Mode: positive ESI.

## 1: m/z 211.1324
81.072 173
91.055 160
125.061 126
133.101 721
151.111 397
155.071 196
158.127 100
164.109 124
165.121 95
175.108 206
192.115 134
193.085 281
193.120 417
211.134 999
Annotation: Composition C12H19O3+; not identified further. Retention 159 s.

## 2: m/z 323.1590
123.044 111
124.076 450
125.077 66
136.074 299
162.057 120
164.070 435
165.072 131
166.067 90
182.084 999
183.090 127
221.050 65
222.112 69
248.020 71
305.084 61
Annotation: Best ion formula, uncertain: C16H23N2O5+. A better scan would help confirm this. Retention 161 s.

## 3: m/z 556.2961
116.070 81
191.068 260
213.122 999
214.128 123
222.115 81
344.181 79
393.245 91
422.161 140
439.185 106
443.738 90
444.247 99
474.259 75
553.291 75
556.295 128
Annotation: Likely formula C25H41N5O9 ([M+H]+, ion C25H42N5O9+). A better scan would help confirm this. Retention 134 s.
Assigned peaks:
- 556.295: precursor
- 344.181: C15H26N3O6+
- 213.122: C8H15N5O2+•
- 191.068: C9H9N3O2+•
- 116.070: C5H10NO2+

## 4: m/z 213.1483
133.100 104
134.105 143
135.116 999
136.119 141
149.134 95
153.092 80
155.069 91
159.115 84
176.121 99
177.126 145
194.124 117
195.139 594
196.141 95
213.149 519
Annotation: Composition C12H21O3+; not identified further. A better scan would help confirm this. Retention 156 s.

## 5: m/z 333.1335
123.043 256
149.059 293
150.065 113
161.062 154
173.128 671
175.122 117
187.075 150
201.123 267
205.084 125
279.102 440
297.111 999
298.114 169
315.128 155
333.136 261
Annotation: Likely calcium adduct ion: CaC12H25N2O6+. Retention 149 s.

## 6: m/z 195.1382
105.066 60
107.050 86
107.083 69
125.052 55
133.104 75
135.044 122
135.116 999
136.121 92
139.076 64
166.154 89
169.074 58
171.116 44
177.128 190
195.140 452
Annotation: Likely formula C12H18O2 ([M+H]+, ion C12H19O2+). Retention 153 s.
Assigned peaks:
- 195.140: precursor
- 177.128: C12H17O+ (loss of H2O)
- 139.076: C8H11O2+ (loss of C4H8)
- 135.116: C10H15+ (loss of C2H4O2)
Chance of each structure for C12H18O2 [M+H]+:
- C=C(C)C1CC=C(C)C(OC(C)=O)C1: 23%
- C=C(COC(C)=O)C1CC=C(C)CC1: 5%
- Menthadienyl acetate, C=C(C)C1CCC(=C)C(OC(C)=O)C1: 4%
- not listed: 68%

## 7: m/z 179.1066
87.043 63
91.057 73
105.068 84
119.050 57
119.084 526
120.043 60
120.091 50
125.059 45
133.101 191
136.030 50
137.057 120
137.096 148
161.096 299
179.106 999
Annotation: Composition C11H15O2+; not identified further. A better scan would help confirm this. Retention 157 s.

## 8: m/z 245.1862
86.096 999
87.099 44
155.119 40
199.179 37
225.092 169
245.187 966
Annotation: Likely formula C12H24N2O3 ([M+H]+, ion C12H25N2O3+). A better scan would help confirm this. Retention 139 s.
Assigned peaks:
- 245.187: precursor
- 86.096: C5H12N+ (loss of C7H13NO3)

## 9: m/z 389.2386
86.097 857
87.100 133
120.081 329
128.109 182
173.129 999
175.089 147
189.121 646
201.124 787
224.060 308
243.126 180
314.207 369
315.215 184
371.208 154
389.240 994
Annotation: Likely formula C17H32N4O6 ([M+H]+, ion C17H33N4O6+). A better scan would help confirm this. Retention 147 s.
Assigned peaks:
- 389.240: precursor
- 314.207: C15H28N3O4+ (loss of C2H5NO2)
- 243.126: C15H17NO2+•
- 201.124: C9H17N2O3+ (loss of C8H16N2O3)
- 173.129: C8H17N2O2+
- 120.081: C8H10N+
- 86.097: C5H12N+

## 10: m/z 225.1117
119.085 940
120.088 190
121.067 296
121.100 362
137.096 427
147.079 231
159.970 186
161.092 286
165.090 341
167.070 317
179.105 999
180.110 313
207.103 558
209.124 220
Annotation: Composition C12H17O4+; not identified further. Retention 160 s.

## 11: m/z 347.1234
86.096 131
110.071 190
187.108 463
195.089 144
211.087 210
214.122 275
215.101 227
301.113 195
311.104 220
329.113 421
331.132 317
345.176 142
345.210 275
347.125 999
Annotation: Best ion formula, uncertain: C17H19N2O6+. Retention 134 s.

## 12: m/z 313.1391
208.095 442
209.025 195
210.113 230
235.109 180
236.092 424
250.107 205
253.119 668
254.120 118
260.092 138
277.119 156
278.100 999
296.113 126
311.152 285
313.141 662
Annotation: Best ion formula, uncertain: C14H21N2O6+. A better scan would help confirm this. Retention 137 s.
Assigned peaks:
- 313.141: precursor
- 296.113: C14H18NO6+ (loss of NH3)
- 277.119: C14H17N2O4+ (loss of 2 H2O)
- 260.092: C14H14NO4+ (loss of 2 H2O + NH3)
- 253.119: C12H17N2O4+ (loss of C2H4O2)
- 250.107: C13H16NO4+ (loss of CH5NO2)
- 236.092: C12H14NO4+ (loss of C2H7NO2)
- 210.113: C11H16NO3+ (loss of C3H5NO3)

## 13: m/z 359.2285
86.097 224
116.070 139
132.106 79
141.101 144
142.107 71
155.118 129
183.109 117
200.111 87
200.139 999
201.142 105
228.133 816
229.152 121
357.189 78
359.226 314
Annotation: Likely formula C16H30N4O5 ([M+H]+, ion C16H31N4O5+). A better scan would help confirm this. Retention 150 s.
Assigned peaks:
- 359.226: precursor
- 200.139: C9H18N3O2+ (loss of C7H13NO3)
- 183.109: C4H15N4O4+ (loss of C12H16O)
- 155.118: C8H15N2O+
- 116.070: C5H10NO2+
- 86.097: C5H12N+
Chance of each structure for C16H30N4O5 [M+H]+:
- Gln-Leu-Val, CC(C)CC(NC(=O)C(N)CCC(N)=O)C(=O)NC(C(=O)O)C(C)C: 5%
- Leu-Gln-Val, CC(C)CC(N)C(=O)NC(CCC(N)=O)C(=O)NC(C(=O)O)C(C)C: 4%
- Gln-Ile-Val, CCC(C)C(NC(=O)C(N)CCC(N)=O)C(=O)NC(C(=O)O)C(C)C: 3%
- not listed: 88%

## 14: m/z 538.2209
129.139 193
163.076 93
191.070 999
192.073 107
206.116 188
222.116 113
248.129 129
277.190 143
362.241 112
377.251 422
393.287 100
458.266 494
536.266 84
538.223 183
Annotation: Likely formula C25H35N3O8S ([M+H]+, ion C25H36N3O8S+). A better scan would help confirm this. Retention 146 s.
Assigned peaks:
- 538.223: precursor
- 458.266: C25H36N3O5+ (loss of SO3)
- 248.129: C14H18NO3+
- 222.116: C9H20NO3S+
- 191.070: C11H11O3+
- 163.076: C10H11O2+
- 129.139: C7H17N2+

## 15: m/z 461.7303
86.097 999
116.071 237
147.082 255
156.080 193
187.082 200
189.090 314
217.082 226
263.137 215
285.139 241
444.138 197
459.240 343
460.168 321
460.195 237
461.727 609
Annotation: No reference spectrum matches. No confident formula. Fragments with one fitting formula: 156.080 C11H10N+, 116.071 C5H10NO2+, 86.097 C5H12N+. Retention 137 s.

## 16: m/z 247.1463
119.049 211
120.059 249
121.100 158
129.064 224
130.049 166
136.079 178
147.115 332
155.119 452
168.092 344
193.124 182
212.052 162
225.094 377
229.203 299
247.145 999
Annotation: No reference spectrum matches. No confident formula. Retention 151 s.

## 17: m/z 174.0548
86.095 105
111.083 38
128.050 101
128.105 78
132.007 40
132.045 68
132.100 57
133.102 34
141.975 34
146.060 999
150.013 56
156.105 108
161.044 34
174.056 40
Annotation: Likely formula C10H7NO2 ([M+H]+, ion C10H8NO2+). A better scan would help confirm this. Retention 145 s.
Assigned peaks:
- 174.056: precursor
- 146.060: C9H8NO+ (loss of CO)
- 132.045: C8H6NO+ (loss of C2H2O)
- 128.050: C9H6N+ (loss of CH2O2)

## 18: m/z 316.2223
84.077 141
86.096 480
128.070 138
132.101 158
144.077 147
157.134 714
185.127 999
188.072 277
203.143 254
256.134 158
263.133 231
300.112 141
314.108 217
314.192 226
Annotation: Best ion formula, uncertain: C15H30N3O4+. A better scan would help confirm this. Retention 155 s.

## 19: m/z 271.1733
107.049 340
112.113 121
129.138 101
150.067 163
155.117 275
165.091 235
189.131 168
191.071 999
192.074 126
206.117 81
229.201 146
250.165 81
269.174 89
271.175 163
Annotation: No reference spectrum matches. No confident formula. Fragments with one fitting formula: 129.138 C7H17N2+. Retention 143 s.

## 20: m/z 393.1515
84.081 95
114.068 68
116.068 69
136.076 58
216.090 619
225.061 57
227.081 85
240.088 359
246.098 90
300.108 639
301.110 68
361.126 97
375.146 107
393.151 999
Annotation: Tentatively COC(=O)NC(C(=O)OC)C(O)Cc1c(C)nc2n(C)c3nc[nH]c3c(=O)n12 (C16H20N6O6, [M+H]+). Retention 138 s.
Assigned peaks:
- 393.151: precursor
- 361.126: C15H17N6O5+ (loss of CH4O)
- 300.108: C14H14N5O3+ (loss of C2H7NO3)
- 246.098: C10H16NO6+ (loss of C6H5N5)
- 240.088: C12H10N5O+ (loss of C4H11NO5)
- 227.081: C13H11N2O2+ (loss of C3H10N4O4)
- 225.061: C8H9N4O4+ (loss of C8H12N2O2)
- 216.090: C12H12N2O2+•
- 136.076: C8H10NO+
- 84.081: C5H10N+
Chance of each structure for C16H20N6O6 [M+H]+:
- COC(=O)NC(C(=O)OC)C(O)Cc1c(C)nc2n(C)c3nc[nH]c3c(=O)n12: 60%
- COC(=O)NC(CC(O)c1c(C)nc2n(C)c3nc[nH]c3c(=O)n12)C(=O)OC (in silico): 3%
- not listed: 37%

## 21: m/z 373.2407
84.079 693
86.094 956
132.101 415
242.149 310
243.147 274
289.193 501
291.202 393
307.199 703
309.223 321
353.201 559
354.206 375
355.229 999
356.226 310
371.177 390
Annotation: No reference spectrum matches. No confident formula. Retention 161 s.

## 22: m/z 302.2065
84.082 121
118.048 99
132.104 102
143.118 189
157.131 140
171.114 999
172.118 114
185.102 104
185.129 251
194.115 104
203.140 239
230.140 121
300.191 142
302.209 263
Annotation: Composition C14H28N3O4+; not identified further. A better scan would help confirm this. Retention 135 s.

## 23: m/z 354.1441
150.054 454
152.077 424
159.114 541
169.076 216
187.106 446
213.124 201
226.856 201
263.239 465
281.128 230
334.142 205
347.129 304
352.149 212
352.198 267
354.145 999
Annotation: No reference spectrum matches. No confident formula. Retention 146 s.

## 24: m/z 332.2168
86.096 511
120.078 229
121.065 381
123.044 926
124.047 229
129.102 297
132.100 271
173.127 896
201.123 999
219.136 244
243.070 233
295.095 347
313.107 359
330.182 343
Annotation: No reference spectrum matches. No confident formula. Fragments with one fitting formula: 129.102 C6H13N2O+, 123.044 C7H7O2+, 121.065 C8H9O+, 86.096 C5H12N+. Retention 154 s.

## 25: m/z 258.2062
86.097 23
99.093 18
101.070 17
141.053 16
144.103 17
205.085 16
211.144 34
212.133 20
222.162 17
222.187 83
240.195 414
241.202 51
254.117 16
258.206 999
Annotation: Composition C14H28NO3+; not identified further. Retention 148 s.

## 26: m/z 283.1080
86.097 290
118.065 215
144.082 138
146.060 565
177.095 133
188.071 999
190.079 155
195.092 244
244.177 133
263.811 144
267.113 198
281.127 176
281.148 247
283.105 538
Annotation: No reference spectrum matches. Tentative formulas, best first: C16H15N2O3+, score 0.34. Fragments with one fitting formula: 118.065 C8H8N+, 86.097 C5H12N+. Retention 136 s.

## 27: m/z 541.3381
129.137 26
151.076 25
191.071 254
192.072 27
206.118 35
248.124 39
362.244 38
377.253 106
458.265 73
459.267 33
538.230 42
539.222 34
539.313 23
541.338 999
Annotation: Likely formula C30H44N4O5 ([M+H]+, ion C30H45N4O5+). Retention 147 s.
Assigned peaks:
- 541.338: precursor
- 458.265: C25H36N3O5+ (loss of C5H9N)
- 377.253: C20H33N4O3+ (loss of C10H12O2)
- 362.244: C20H32N3O3+ (loss of C10H13NO2)
- 248.124: C9H18N3O5+
- 206.118: C12H16NO2+
- 191.071: C11H11O3+
- 151.076: C9H11O2+

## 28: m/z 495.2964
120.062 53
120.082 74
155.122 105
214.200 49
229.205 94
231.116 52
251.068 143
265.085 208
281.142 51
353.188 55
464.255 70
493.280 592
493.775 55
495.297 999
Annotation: Composition C28H39N4O4+; not identified further. A better scan would help confirm this. Retention 150 s.

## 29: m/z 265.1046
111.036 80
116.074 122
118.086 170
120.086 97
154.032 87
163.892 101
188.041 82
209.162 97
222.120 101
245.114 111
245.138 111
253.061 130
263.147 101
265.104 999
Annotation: Best ion formula, uncertain: C12H18NaO5+. This ion alone may not settle the call. Retention 162 s.

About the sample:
Species: Mus musculus
Mass spectrometer: maXis
Preparation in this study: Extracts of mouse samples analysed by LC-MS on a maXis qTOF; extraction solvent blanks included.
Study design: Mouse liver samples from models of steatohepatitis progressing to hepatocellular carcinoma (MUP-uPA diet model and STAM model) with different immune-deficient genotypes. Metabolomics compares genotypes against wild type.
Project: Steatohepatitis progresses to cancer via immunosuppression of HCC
